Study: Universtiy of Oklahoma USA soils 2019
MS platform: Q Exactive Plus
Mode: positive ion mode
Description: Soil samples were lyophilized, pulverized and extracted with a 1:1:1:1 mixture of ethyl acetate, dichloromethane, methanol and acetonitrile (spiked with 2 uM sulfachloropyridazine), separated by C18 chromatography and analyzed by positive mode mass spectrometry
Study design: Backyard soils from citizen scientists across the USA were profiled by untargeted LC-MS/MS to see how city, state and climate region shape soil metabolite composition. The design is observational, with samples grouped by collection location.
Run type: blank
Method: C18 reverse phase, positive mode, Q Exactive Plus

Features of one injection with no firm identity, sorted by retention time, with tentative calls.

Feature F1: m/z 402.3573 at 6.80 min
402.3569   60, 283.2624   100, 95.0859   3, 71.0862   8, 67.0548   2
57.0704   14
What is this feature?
Ion formula C23H48NO4+; adduct and structure open.

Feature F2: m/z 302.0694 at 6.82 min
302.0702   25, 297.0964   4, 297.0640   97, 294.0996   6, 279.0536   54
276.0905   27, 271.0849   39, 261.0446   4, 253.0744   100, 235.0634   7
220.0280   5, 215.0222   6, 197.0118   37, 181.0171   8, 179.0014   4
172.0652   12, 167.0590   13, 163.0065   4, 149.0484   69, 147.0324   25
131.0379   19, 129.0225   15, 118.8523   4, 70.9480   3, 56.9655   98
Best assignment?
Probably not a sample metabolite as such: calcium adduct ion, CaC14H16NO4+.

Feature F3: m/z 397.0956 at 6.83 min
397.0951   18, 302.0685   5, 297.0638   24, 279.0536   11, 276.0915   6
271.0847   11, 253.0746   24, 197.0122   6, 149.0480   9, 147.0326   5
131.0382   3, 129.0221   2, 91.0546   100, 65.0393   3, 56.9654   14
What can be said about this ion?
Formula candidates: C20H18N2O5P+, score 0.22. Fragments with one fitting formula: 91.0546 C7H7+. Commonly read as 91.0546 (benzyl or tropylium), though other structures fit.

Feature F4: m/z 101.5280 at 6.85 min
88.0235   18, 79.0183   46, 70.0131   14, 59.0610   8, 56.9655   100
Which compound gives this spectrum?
Not annotated.

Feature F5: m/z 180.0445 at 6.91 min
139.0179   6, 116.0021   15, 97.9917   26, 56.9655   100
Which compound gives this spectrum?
Probably not a sample metabolite as such: calcium adduct ion, CaC6H10N3O+.

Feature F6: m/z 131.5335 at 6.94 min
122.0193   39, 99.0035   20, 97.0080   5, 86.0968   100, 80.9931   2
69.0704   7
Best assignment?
No confident match or formula.

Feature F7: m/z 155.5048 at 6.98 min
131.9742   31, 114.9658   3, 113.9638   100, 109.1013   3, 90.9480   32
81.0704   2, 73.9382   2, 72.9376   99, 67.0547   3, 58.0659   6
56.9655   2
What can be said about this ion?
Likely inorganic or metal-containing ion.

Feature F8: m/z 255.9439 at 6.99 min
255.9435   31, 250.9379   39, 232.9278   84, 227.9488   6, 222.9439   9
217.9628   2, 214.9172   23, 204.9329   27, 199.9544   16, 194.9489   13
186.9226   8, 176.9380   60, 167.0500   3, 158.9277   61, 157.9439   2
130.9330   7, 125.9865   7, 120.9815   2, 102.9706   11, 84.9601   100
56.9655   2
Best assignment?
Likely inorganic or metal-containing ion.

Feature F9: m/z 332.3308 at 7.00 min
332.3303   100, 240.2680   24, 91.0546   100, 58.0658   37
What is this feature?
[M]+ of C23H42N; probably Benzyl-dimethyl-tetradecylammonium, CCCCCCCCCCCCCC[N+](C)(C)Cc1ccccc1 or a near isomer.
Possible structures for C23H42N [M]+ (probability): Benzyl-dimethyl-tetradecylammonium, CCCCCCCCCCCCCC[N+](C)(C)Cc1ccccc1 (80%); none of these (20%)
Peak formulas, by exact mass: 58.0658: C3H8N+; 91.0546: C7H7+; 332.3303: C23H42N+ (precursor)

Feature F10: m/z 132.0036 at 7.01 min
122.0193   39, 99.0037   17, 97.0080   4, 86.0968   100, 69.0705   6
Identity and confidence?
Probably not a sample metabolite as such: magnesium adduct ion, MgC4H5O2Na+.

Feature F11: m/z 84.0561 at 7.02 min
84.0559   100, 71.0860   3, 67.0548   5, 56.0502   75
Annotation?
Best ion formula, uncertain: C3H6N3+. This scan alone may not settle the call.

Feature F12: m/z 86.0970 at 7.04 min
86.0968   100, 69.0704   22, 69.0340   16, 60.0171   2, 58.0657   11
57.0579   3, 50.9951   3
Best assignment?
Precursor loses NH3 to 69.0704, C2H4 to 58.0657. Fragments with one fitting formula: 69.0704 C5H9+, 58.0657 C3H8N+.

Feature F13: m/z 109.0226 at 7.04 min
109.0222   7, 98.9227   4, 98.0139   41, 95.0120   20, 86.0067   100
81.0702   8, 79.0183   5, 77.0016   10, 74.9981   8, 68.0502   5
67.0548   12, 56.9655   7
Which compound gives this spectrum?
Unknown.

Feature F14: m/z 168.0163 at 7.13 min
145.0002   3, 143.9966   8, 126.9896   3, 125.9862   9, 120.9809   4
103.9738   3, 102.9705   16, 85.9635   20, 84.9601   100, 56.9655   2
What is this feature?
Likely inorganic or metal-containing ion.

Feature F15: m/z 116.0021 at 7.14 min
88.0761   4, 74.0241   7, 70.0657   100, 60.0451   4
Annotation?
Unassigned.

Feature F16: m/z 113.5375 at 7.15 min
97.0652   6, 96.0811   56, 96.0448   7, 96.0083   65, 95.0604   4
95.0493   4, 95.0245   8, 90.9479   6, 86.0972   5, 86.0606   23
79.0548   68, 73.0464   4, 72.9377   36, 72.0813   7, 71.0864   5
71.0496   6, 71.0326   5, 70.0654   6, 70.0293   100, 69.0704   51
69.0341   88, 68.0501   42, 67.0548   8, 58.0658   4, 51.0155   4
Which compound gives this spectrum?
Unknown.
